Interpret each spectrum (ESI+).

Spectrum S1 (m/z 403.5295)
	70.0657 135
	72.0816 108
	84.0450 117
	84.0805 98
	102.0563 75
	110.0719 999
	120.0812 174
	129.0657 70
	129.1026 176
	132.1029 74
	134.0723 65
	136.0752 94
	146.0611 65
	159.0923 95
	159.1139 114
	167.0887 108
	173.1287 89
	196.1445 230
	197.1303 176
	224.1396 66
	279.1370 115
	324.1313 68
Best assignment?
Fragments with one fitting formula: 120.0812 C8H10N+, 102.0563 C4H8NO2+, 84.0805 C5H10N+, 84.0450 C4H6NO+, 72.0816 C4H10N+, 70.0657 C4H8N+. Possible markers: 120.0812 (phenylalanine immonium). Observed at 3.0 min.

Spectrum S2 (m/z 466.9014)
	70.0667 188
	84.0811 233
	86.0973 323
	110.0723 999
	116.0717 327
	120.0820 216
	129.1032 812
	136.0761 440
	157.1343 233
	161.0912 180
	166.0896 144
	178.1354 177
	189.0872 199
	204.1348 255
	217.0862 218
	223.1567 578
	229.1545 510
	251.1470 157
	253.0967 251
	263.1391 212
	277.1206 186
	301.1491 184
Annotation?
Fragments with one fitting formula: 120.0820 C8H10N+, 116.0717 C5H10NO2+, 86.0973 C5H12N+, 84.0811 C5H10N+, 70.0667 C4H8N+. Possible markers: 120.0820 (phenylalanine immonium), 86.0973 (leucine or isoleucine immonium), 84.0811 (lysine or pipecolate immonium). Observed at 3.0 min.

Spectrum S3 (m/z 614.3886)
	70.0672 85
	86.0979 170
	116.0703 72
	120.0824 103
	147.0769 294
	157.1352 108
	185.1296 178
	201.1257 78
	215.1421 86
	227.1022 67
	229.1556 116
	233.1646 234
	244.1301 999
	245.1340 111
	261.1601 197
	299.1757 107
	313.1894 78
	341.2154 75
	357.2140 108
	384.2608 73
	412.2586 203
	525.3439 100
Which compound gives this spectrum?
Fragments with one fitting formula: 120.0824 C8H10N+, 116.0703 C5H10NO2+, 86.0979 C5H12N+. Possible markers: 86.0979 (leucine or isoleucine immonium). Observed at 3.7 min.

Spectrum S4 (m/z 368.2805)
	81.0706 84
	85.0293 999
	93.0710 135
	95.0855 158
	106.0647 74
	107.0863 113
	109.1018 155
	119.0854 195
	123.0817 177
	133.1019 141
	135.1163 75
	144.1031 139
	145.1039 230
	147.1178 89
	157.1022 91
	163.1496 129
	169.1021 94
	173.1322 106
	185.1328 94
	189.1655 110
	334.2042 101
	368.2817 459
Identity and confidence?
Tentative composition C21H38NO4+. Estimated probability 0.84. Observed at 5.6 min.
Fragment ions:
- m/z 368.2817 C21H38NO4+ (precursor)
- m/z 189.1655 C14H21+
- m/z 185.1328 C14H17+
- m/z 173.1322 C13H17+
- m/z 169.1021 C13H13+
- m/z 163.1496 C12H19+
- m/z 157.1022 C12H13+
- m/z 147.1178 C11H15+
- m/z 144.1031 C7H14NO2+
- m/z 135.1163 C10H15+
- m/z 133.1019 C10H13+
- m/z 123.0817 C8H11O+
- m/z 119.0854 C9H11+
- m/z 109.1018 C8H13+
- m/z 107.0863 C8H11+
- m/z 106.0647 C7H8N+
- m/z 95.0855 C7H11+
- m/z 93.0710 C7H9+
- m/z 85.0293 C4H5O2+
- m/z 81.0706 C6H9+

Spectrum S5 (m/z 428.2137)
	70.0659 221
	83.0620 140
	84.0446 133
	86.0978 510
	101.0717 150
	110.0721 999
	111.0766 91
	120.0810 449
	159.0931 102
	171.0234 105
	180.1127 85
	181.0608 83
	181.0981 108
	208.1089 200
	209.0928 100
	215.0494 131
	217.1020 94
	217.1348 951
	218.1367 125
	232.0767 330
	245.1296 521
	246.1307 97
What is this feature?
Fragments with one fitting formula: 101.0717 C4H9N2O+, 86.0978 C5H12N+, 84.0446 C4H6NO+, 83.0620 C4H7N2+, 70.0659 C4H8N+. Possible markers: 86.0978 (leucine or isoleucine immonium), 70.0659 (proline immonium). Observed at 3.5 min.

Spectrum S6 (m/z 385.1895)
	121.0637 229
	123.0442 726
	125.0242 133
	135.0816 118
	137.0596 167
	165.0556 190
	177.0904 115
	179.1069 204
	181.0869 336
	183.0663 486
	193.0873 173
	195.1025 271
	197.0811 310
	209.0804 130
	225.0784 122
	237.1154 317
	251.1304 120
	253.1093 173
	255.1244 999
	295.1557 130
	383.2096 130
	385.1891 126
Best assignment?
Likely calcium adduct ion: CaC17H33N2O3S+. Estimated probability 0.59. Observed at 12.1 min.

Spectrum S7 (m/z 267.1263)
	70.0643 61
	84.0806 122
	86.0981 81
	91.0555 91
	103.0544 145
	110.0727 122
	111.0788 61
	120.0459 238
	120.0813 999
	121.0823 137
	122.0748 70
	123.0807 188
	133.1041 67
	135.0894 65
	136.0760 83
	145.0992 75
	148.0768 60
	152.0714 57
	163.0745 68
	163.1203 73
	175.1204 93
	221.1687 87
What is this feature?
Fragments with one fitting formula: 120.0813 C8H10N+, 91.0555 C7H7+, 86.0981 C5H12N+, 84.0806 C5H10N+, 70.0643 C4H8N+. Possible markers: 120.0813 (phenylalanine immonium). Observed at 0.6 min.

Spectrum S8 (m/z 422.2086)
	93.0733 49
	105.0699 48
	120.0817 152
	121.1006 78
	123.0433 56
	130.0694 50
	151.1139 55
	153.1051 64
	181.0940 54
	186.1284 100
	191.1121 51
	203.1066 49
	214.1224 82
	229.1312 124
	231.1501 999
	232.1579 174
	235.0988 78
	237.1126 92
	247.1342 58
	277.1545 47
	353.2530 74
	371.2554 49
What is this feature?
Fragments with one fitting formula: 151.1139 C10H15O+, 120.0817 C8H10N+. Possible markers: 120.0817 (phenylalanine immonium). Observed at 5.6 min.

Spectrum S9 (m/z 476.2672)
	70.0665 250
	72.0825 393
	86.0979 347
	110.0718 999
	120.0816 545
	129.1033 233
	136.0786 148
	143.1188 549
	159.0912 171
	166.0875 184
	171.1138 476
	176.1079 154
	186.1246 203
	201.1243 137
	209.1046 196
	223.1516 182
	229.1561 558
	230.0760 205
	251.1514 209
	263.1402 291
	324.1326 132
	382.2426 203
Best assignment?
Fragments with one fitting formula: 120.0816 C8H10N+, 86.0979 C5H12N+, 72.0825 C4H10N+, 70.0665 C4H8N+. Possible markers: 120.0816 (phenylalanine immonium), 86.0979 (leucine or isoleucine immonium), 70.0665 (proline immonium). Observed at 3.4 min.

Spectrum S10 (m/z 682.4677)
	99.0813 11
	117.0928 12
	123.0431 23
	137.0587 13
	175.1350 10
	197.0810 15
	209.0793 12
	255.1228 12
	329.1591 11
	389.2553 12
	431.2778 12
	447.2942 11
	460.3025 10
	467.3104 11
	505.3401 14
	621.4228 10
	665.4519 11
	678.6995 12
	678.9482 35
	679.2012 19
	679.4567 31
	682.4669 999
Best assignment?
Fragments with one fitting formula: 117.0928 C6H13O2+. Observed at 10.5 min.

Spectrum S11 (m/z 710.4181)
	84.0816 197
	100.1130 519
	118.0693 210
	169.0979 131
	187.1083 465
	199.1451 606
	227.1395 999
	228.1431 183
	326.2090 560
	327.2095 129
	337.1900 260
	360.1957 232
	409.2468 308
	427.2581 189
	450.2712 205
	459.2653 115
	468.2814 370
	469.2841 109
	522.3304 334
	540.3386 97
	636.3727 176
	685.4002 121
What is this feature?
Fragments with one fitting formula: 100.1130 C6H14N+, 84.0816 C5H10N+. Possible markers: 84.0816 (lysine or pipecolate immonium). Observed at 5.5 min.

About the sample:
Organism or sample type: Mus musculus
MS platform: maXis
Preparation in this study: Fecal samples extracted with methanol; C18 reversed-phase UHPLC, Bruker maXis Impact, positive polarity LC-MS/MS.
Material: feces
Extract: methanol
Method: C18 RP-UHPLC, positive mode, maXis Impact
Study: SEED Mouse Fecal
MassIVE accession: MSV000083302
